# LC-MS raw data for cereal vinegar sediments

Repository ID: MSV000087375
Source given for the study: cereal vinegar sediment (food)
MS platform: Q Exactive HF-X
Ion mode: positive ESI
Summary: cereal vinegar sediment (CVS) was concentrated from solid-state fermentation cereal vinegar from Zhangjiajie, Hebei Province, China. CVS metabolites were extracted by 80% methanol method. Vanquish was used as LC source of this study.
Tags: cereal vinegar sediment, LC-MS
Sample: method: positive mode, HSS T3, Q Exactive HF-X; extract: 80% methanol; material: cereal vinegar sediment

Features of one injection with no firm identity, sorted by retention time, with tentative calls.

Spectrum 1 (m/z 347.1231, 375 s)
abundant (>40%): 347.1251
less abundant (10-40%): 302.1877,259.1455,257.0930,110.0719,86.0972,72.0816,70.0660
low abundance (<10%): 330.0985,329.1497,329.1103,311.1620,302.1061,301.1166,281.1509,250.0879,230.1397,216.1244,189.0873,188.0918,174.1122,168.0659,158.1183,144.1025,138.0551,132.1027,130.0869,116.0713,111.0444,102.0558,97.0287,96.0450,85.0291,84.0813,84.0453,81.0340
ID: Mass differences fit NH3 to 330.0985. By mass alone: 158.1183 C8H16NO2+, 144.1025 C7H14NO2+, 132.1027 C6H14NO2+, 130.0869 C6H12NO2+, 116.0713 C5H10NO2+, 111.0444 C6H7O2+, 110.0719 C5H8N3+, 102.0558 C4H8NO2+, 97.0287 C5H5O2+, 96.0450 C5H6NO+, 86.0972 C5H12N+, 85.0291 C4H5O2+, 84.0813 C5H10N+, 84.0453 C4H6NO+, 81.0340 C5H5O+, 72.0816 C4H10N+, 70.0660 C4H8N+.

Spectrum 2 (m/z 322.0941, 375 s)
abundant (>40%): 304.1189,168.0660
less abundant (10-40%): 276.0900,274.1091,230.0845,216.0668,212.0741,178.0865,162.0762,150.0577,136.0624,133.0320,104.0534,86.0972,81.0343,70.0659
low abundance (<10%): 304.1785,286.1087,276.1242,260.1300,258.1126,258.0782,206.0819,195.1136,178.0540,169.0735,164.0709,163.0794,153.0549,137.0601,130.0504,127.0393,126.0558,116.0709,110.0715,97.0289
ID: Mass differences fit CH2O2 to 276.0900. By mass alone: 168.0660 C8H10NO3+, 153.0549 C8H9O3+, 136.0624 C5H6N5+, 130.0504 C5H8NO3+, 127.0393 C6H7O3+, 126.0558 C6H8NO2+, 116.0709 C5H10NO2+, 110.0715 C5H8N3+, 97.0289 C5H5O2+, 86.0972 C5H12N+, 81.0343 C5H5O+, 70.0659 C4H8N+.

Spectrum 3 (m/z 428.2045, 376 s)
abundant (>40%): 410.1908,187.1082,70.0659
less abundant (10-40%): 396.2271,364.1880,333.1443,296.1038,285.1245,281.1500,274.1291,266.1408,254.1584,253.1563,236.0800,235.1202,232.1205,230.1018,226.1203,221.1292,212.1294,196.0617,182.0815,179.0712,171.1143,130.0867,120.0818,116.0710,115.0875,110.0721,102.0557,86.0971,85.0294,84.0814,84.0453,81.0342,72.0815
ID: By mass alone: 130.0867 C6H12NO2+, 120.0818 C8H10N+, 116.0710 C5H10NO2+, 115.0875 C5H11N2O+, 110.0721 C5H8N3+, 102.0557 C4H8NO2+, 86.0971 C5H12N+, 85.0294 C4H5O2+, 84.0814 C5H10N+, 84.0453 C4H6NO+, 81.0342 C5H5O+, 72.0815 C4H10N+, 70.0659 C4H8N+.

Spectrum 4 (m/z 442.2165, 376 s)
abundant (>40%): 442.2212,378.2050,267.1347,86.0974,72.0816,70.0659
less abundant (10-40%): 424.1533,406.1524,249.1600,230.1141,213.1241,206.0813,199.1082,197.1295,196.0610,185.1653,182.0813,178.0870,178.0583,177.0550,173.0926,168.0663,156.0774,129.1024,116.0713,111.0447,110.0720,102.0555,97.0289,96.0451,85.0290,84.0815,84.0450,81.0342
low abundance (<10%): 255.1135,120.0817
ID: By mass alone: 173.0926 C7H13N2O3+, 168.0663 C8H10NO3+, 156.0774 C6H10N3O2+, 129.1024 C6H13N2O+, 120.0817 C8H10N+, 116.0713 C5H10NO2+, 111.0447 C6H7O2+, 110.0720 C5H8N3+, 102.0555 C4H8NO2+, 97.0289 C5H5O2+, 96.0451 C5H6NO+, 86.0974 C5H12N+, 85.0290 C4H5O2+, 84.0815 C5H10N+, 84.0450 C4H6NO+, 81.0342 C5H5O+, 72.0816 C4H10N+, 70.0659 C4H8N+.

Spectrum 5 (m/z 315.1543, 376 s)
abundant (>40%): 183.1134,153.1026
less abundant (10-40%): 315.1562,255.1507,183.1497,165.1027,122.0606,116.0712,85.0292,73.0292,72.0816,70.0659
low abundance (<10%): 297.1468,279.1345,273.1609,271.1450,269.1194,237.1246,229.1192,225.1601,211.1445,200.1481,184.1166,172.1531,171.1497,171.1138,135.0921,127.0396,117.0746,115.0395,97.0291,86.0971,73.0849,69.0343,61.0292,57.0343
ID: Likely formula C14H22N2O6 ([M+H]+, ion C14H23N2O6+). (p = 0.88).
Assigned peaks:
57.0343 C3H5O+
70.0659 C4H8N+
72.0816 C4H10N+
73.0292 C3H5O2+
85.0292 C4H5O2+
86.0971 C5H12N+
97.0291 C5H5O2+
116.0712 C5H10NO2+
122.0606 C7H8NO+
135.0921 C8H11N2+
153.1026 C8H13N2O+
165.1027 C9H13N2O+
171.1497 C9H19N2O+
183.1134 C9H15N2O2+
183.1497 C10H19N2O+
229.1192 C10H17N2O4+
297.1468 C14H21N2O5+
315.1562 C14H23N2O6+ (precursor)

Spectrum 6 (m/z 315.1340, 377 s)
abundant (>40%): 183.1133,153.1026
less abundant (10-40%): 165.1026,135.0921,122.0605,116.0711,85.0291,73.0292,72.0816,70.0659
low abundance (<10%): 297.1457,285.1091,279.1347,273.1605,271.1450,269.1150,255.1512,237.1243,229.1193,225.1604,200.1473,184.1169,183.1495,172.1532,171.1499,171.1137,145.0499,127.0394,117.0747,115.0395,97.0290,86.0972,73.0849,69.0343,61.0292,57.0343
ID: Best ion formula, uncertain: C17H19N2O4+. Another ion of the same compound would help confirm this. (p = 0.56).
Assigned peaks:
57.0343 C3H5O+
70.0659 C4H8N+
72.0816 C4H10N+
73.0292 C3H5O2+
85.0291 C4H5O2+
97.0290 C5H5O2+
116.0711 C5H10NO2+
122.0605 C7H8NO+
135.0921 C8H11N2+
153.1026 C8H13N2O+
165.1026 C9H13N2O+
183.1133 C9H15N2O2+
271.1450 C16H19N2O2+

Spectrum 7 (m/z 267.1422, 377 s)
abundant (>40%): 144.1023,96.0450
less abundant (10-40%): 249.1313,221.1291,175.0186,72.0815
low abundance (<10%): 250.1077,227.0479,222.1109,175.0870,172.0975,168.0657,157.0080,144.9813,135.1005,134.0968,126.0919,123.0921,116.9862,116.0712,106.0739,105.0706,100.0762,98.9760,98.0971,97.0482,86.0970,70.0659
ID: By mass alone: 144.1023 C7H14NO2+, 126.0919 C7H12NO+, 116.0712 C5H10NO2+, 105.0706 C8H9+, 96.0450 C5H6NO+, 72.0815 C4H10N+, 70.0659 C4H8N+.

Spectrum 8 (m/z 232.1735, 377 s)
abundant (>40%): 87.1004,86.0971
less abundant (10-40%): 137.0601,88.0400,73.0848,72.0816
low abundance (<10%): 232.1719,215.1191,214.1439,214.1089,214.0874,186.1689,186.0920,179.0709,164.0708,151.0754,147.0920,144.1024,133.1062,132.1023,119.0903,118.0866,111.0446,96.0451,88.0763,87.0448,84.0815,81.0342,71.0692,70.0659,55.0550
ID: By mass alone: 86.0971 C5H12N+, 72.0816 C4H10N+, 70.0659 C4H8N+.

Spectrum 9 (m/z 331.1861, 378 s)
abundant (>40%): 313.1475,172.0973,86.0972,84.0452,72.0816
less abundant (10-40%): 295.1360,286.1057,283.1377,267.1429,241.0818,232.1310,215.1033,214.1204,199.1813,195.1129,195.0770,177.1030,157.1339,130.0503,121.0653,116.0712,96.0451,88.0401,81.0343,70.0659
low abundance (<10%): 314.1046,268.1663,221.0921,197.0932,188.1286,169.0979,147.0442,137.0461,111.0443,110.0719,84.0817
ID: Best ion formula, uncertain: C15H27N2O6+. Likely class: Carboxylic acids and derivatives. (p = 0.58).
Assigned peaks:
70.0659 C4H8N+
72.0816 C4H10N+
81.0343 C5H5O+
84.0452 C4H6NO+
84.0817 C5H10N+
86.0972 C5H12N+
88.0401 C3H6NO2+
96.0451 C5H6NO+
111.0443 C6H7O2+
116.0712 C5H10NO2+
121.0653 C8H9O+
130.0503 C5H8NO3+
147.0442 C9H7O2+
157.1339 C8H17N2O+
169.0979 C8H13N2O2+
172.0973 C8H14NO3+
177.1030 C10H13N2O+
188.1286 C9H18NO3+
195.1129 C10H15N2O2+
197.0932 C9H13N2O3+
199.1813 C11H23N2O+
215.1033 C9H15N2O4+

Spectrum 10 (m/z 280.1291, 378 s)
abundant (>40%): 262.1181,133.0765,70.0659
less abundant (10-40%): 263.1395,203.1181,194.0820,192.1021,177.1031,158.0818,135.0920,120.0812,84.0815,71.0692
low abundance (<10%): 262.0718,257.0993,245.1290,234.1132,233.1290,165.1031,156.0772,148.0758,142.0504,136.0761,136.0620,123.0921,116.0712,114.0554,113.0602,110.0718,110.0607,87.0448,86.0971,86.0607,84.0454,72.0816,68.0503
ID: By mass alone: 165.1031 C9H13N2O+, 158.0818 C7H12NO3+, 156.0772 C6H10N3O2+, 142.0504 C6H8NO3+, 136.0761 C8H10NO+, 135.0920 C8H11N2+, 133.0765 C8H9N2+, 123.0921 C7H11N2+, 120.0812 C8H10N+, 116.0712 C5H10NO2+, 114.0554 C5H8NO2+, 113.0602 C6H9O2+, 110.0718 C5H8N3+, 110.0607 C6H8NO+, 87.0448 C4H7O2+, 86.0971 C5H12N+, 84.0815 C5H10N+, 84.0454 C4H6NO+, 72.0816 C4H10N+, 70.0659 C4H8N+, 68.0503 C4H6N+.

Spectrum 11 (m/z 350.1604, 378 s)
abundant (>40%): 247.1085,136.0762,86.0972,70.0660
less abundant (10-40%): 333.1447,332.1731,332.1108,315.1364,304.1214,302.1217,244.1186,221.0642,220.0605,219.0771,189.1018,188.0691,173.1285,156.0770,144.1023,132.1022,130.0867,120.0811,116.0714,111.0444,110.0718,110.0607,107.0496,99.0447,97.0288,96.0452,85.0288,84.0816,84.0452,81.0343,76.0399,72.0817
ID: Mass differences fit C2H6O to 304.1214. By mass alone: 156.0770 C6H10N3O2+, 144.1023 C7H14NO2+, 136.0762 C8H10NO+, 132.1022 C6H14NO2+, 130.0867 C6H12NO2+, 120.0811 C8H10N+, 116.0714 C5H10NO2+, 111.0444 C6H7O2+, 110.0718 C5H8N3+, 110.0607 C6H8NO+, 107.0496 C7H7O+, 99.0447 C5H7O2+, 97.0288 C5H5O2+, 96.0452 C5H6NO+, 86.0972 C5H12N+, 85.0288 C4H5O2+, 84.0816 C5H10N+, 84.0452 C4H6NO+, 81.0343 C5H5O+, 76.0399 C2H6NO2+, 72.0817 C4H10N+, 70.0660 C4H8N+. Formula candidates: C10H30N3O6P2+ (score 0.19, explains 86%).

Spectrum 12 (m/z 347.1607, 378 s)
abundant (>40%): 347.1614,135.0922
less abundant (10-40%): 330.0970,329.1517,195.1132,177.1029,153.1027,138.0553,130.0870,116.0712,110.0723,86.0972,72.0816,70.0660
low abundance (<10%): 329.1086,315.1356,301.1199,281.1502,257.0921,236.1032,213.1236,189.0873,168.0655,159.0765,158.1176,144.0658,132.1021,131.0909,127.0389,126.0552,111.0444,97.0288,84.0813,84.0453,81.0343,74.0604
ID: Mass differences fit H2O to 329.1517. Formula candidates: C18H23N2O5+ (score 0.72, explains 83%). If right, neutral C18H22N2O5, [M+H]+. Assuming C18H23N2O5+: main product ions: 329.1517 C18H21N2O4+, 315.1356 C17H19N2O4+, 301.1199 C16H17N2O4+, 281.1502 C14H21N2O4+, 213.1236 C10H17N2O3+, 195.1132 C10H15N2O2+, 189.0873 C7H13N2O4+, 177.1029 C10H13N2O+, 168.0655 C8H10NO3+, 159.0765 C6H11N2O3+, 158.1176 C8H16NO2+, 153.1027 C8H13N2O+, 144.0658 C6H10NO3+, 138.0553 C7H8NO2+, 135.0922 C8H11N2+, 132.1021 C6H14NO2+, 130.0870 C6H12NO2+, 127.0389 C6H7O3+, 126.0552 C6H8NO2+, 116.0712 C5H10NO2+, 111.0444 C6H7O2+, 97.0288 C5H5O2+, 86.0972 C5H12N+, 84.0813 C5H10N+, 84.0453 C4H6NO+, 81.0343 C5H5O+, 74.0604 C3H8NO+, 72.0816 C4H10N+, 70.0660 C4H8N+.

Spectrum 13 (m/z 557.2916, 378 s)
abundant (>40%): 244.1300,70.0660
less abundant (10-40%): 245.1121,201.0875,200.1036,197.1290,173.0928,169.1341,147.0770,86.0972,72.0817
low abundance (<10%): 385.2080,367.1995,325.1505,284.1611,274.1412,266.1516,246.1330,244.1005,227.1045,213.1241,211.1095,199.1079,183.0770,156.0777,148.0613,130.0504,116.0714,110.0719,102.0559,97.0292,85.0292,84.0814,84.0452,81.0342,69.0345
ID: Likely formula C24H40N6O9 ([M+H]+, ion C24H41N6O9+). This scan alone may not settle the call. (p = 0.81).
Assigned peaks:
70.0660 C4H8N+
72.0817 C4H10N+
81.0342 C5H5O+
84.0452 C4H6NO+
84.0814 C5H10N+
85.0292 C4H5O2+
86.0972 C5H12N+
97.0292 C5H5O2+
102.0559 C4H8NO2+
110.0719 C5H8N3+
116.0714 C5H10NO2+
130.0504 C5H8NO3+
147.0770 C5H11N2O3+
148.0613 C5H10NO4+
156.0777 C6H10N3O2+
169.1341 C9H17N2O+
173.0928 C7H13N2O3+
197.1290 C10H17N2O2+
200.1036 C8H14N3O3+
201.0875 C8H13N2O4+
213.1241 C10H17N2O3+
244.1300 C10H18N3O4+
245.1121 C8H15N5O4+•
266.1516 C13H20N3O3+
284.1611 C13H22N3O4+
325.1505 C13H25O9+
367.1995 C17H27N4O5+

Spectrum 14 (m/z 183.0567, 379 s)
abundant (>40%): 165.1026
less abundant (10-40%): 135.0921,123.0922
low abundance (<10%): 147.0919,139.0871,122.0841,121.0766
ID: Unknown.

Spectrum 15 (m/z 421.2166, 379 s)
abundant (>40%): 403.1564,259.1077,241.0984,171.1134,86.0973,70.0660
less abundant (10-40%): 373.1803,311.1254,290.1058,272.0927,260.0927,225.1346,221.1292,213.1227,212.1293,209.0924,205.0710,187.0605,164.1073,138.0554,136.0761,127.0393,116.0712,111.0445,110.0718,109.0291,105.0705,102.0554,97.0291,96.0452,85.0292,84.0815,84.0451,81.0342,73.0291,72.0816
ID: By mass alone: 171.1134 C8H15N2O2+, 138.0554 C7H8NO2+, 136.0761 C8H10NO+, 127.0393 C6H7O3+, 116.0712 C5H10NO2+, 111.0445 C6H7O2+, 110.0718 C5H8N3+, 109.0291 C6H5O2+, 105.0705 C8H9+, 102.0554 C4H8NO2+, 97.0291 C5H5O2+, 96.0452 C5H6NO+, 86.0973 C5H12N+, 85.0292 C4H5O2+, 84.0815 C5H10N+, 84.0451 C4H6NO+, 81.0342 C5H5O+, 73.0291 C3H5O2+, 72.0816 C4H10N+, 70.0660 C4H8N+.

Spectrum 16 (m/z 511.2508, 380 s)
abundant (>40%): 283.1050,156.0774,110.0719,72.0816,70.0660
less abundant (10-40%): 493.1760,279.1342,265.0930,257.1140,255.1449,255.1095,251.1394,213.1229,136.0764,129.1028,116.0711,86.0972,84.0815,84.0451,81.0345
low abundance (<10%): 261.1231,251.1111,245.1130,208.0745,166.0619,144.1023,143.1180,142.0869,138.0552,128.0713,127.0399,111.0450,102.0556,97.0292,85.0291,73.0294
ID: By mass alone: 156.0774 C6H10N3O2+, 144.1023 C7H14NO2+, 142.0869 C7H12NO2+, 138.0552 C7H8NO2+, 136.0764 C8H10NO+, 129.1028 C6H13N2O+, 128.0713 C6H10NO2+, 127.0399 C6H7O3+, 116.0711 C5H10NO2+, 111.0450 C6H7O2+, 110.0719 C5H8N3+, 102.0556 C4H8NO2+, 97.0292 C5H5O2+, 86.0972 C5H12N+, 85.0291 C4H5O2+, 84.0815 C5H10N+, 84.0451 C4H6NO+, 73.0294 C3H5O2+, 72.0816 C4H10N+, 70.0660 C4H8N+. Formula candidates: C22H35N6O8+ (score 0.12, explains 93%).
